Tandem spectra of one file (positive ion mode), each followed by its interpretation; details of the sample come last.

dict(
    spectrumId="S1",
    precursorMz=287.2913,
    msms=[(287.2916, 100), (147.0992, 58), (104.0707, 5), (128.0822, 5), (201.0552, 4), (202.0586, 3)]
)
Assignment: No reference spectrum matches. No confident formula. RT 3.8 min.

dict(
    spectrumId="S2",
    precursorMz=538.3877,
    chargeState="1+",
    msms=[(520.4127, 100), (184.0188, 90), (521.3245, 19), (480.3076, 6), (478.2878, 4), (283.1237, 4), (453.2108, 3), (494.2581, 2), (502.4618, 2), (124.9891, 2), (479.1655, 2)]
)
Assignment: Composition C27H57NO7P+; not identified further. A better scan would help confirm this. Some main peaks are unassigned, so the spectrum may be mixed. RT 9.7 min.

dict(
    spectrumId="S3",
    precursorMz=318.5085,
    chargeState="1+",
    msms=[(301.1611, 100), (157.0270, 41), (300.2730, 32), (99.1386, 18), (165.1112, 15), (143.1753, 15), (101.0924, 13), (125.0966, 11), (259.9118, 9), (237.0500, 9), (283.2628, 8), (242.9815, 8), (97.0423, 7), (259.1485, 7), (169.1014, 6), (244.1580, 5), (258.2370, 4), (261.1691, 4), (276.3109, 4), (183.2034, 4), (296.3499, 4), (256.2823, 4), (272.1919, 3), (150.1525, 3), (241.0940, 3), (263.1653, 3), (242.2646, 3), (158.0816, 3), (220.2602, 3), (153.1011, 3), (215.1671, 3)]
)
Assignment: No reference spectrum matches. No confident formula. RT 13.6 min.

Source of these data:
Mass spectrometer: LTQ Velos ETD
Preparation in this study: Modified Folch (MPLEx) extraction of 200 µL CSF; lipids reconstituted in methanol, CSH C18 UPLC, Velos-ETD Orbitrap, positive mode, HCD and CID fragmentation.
Method: lipidomics LC-MS/MS positive mode
Run type: pooled QC
Title: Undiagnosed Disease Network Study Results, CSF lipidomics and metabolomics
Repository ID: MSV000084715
